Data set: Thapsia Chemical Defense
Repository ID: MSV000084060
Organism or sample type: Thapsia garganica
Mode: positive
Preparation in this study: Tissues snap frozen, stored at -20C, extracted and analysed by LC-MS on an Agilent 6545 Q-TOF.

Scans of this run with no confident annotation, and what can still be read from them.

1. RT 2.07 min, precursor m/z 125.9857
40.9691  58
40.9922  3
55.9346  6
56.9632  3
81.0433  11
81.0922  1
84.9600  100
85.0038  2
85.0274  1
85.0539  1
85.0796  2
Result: Reads as inorganic or metal-containing ion. Confidence 0.80.

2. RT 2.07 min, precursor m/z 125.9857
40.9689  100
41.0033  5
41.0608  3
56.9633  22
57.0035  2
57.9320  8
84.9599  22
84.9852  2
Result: Reads as inorganic or metal-containing ion. Confidence 0.80.

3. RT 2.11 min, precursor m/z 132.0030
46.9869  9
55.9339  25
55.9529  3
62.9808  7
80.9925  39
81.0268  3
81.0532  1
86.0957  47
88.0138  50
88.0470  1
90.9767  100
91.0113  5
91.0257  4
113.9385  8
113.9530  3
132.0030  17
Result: Likely salt cluster ion: C3H4NO2Na2+. This scan alone may not settle the call. Confidence 0.95.

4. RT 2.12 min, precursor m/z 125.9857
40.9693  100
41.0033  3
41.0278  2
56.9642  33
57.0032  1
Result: Reads as inorganic or metal-containing ion. Confidence 0.80.

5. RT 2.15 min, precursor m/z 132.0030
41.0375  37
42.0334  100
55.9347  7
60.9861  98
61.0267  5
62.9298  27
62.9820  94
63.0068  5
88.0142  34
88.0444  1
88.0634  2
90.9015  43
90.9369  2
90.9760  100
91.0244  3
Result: Reads as inorganic or metal-containing ion. Confidence 0.80.

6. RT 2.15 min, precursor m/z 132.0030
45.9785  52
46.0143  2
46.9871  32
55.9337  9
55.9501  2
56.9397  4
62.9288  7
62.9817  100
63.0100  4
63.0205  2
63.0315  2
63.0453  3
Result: Reads as inorganic or metal-containing ion. Confidence 0.80.

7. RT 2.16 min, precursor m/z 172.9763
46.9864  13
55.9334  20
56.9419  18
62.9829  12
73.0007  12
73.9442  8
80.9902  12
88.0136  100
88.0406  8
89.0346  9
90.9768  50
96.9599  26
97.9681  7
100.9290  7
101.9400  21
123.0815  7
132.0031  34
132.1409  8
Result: Reads as inorganic or metal-containing ion. Confidence 0.80.

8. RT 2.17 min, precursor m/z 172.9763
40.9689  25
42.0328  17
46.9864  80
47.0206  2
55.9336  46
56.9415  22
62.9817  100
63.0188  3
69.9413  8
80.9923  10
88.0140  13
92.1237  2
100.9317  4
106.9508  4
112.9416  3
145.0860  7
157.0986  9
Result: Reads as inorganic or metal-containing ion. Confidence 0.80.

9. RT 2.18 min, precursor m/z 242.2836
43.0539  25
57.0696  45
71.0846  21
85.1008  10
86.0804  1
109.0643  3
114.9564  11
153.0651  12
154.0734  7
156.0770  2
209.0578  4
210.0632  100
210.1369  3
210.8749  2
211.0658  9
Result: Ion formula C16H36N+; adduct and structure open. Some main peaks are unassigned, so the spectrum may be mixed.

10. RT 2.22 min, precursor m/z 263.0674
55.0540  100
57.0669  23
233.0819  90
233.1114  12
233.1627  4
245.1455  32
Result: Ion formula C15H12NaO3+; adduct and structure open. This scan alone may not settle the call. Some main peaks are unassigned, so the spectrum may be mixed.

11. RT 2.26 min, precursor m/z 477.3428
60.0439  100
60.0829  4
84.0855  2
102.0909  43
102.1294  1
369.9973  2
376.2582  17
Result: By mass alone: 60.0439 C2H6NO+. Candidate ion formulas, none certain: C26H45N4O4+ (score 0.09, explains 79%). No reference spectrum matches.

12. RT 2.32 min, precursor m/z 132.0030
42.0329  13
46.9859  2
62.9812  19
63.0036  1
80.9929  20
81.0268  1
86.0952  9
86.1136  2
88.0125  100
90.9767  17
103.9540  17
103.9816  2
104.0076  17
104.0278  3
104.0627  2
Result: Likely salt cluster ion: C3H4NO2Na2+. This scan alone may not settle the call. Confidence 0.95.

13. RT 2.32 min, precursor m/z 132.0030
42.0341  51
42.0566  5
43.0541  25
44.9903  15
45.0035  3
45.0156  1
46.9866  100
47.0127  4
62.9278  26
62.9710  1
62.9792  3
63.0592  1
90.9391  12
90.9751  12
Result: Reads as inorganic or metal-containing ion. This scan alone may not settle the call. Confidence 0.74.

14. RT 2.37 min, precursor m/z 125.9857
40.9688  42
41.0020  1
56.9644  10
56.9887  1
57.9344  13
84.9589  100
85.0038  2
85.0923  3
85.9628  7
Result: Reads as inorganic or metal-containing ion. Confidence 0.80.

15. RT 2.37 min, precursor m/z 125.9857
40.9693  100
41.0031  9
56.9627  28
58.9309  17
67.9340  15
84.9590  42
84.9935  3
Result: Reads as inorganic or metal-containing ion. Confidence 0.80.

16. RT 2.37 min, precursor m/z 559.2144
43.0174  50 = C2H3O+
55.0538  53 = C4H7+
83.0483  100 = C5H7O+
129.0671  32
143.0847  42 = C11H11+
147.0802  39 = C10H11O+
160.0875  36 = C11H12O+•
161.0601  27 = C10H9O2+
161.0957  83 = C11H13O+
169.0652  30 = C12H9O+
172.0865  29
185.0950  56 = C13H13O+
187.1120  51 = C13H15O+
189.0909  84 = C12H13O2+
199.0727  43 = C11H12NaO2+
227.0672  29 = C12H12NaO3+
233.0803  43 = C13H13O4+
299.0858  31
Result: C27H36NaO11+; most likely C27H36O11 as [M+Na]+. No structure assigned. Class: Carboxylic acids and derivatives. This scan alone may not settle the call. Confidence 0.93.

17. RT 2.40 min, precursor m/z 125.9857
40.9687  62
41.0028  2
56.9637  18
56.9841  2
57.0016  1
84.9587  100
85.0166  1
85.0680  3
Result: Reads as inorganic or metal-containing ion. Confidence 0.80.

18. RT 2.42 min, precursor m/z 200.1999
41.0366  35
43.0183  6 = C2H3O+
43.0528  41
46.0642  56 = C2H8N+
55.0530  16 = C4H7+
65.9385  7
69.0328  23 = C4H5O+
72.0436  38 = C3H6NO+
82.0639  13 = C5H8N+
86.0956  81 = C5H12N+
89.9373  5
96.9381  8
100.0743  39 = C5H10NO+
110.0942  12
114.0893  100
114.1405  5
128.0619  19
128.1051  39
Result: C12H26NO+; most likely C12H25NO as [M+H]+. No structure assigned. Confidence 0.90.

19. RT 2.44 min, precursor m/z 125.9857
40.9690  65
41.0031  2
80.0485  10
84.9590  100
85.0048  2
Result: Reads as inorganic or metal-containing ion. This scan alone may not settle the call. Confidence 0.73.

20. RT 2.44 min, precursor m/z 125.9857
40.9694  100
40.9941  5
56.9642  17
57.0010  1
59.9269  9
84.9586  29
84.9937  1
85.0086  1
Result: Reads as inorganic or metal-containing ion. This scan alone may not settle the call. Confidence 0.77.

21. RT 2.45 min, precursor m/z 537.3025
43.0171  100 = C2H3O+
59.0497  16 = C3H7O+
188.0448  62
188.1198  4
219.1451  13
455.2930  7
455.8978  19
478.1275  5
537.2990  86 = precursor
Result: Ion formula probably C27H46NaO9+. This scan alone may not settle the call. Confidence 0.77.

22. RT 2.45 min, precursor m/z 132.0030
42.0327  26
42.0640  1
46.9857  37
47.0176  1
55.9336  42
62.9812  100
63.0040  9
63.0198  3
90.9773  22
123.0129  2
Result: Reads as inorganic or metal-containing ion. Confidence 0.80.

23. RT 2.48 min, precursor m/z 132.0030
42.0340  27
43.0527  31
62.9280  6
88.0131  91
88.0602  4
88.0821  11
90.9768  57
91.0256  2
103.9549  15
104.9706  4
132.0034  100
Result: Likely salt cluster ion: C3H4NO2Na2+. This scan alone may not settle the call. Confidence 0.95.

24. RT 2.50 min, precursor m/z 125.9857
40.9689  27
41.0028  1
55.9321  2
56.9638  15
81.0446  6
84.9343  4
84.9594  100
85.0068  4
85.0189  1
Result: Reads as inorganic or metal-containing ion. Confidence 0.80.

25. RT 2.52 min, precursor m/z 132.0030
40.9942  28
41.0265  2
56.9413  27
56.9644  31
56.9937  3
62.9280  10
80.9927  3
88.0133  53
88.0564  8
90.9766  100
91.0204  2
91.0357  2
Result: Likely salt cluster ion: C3H4NO2Na2+. This scan alone may not settle the call. Confidence 0.94.
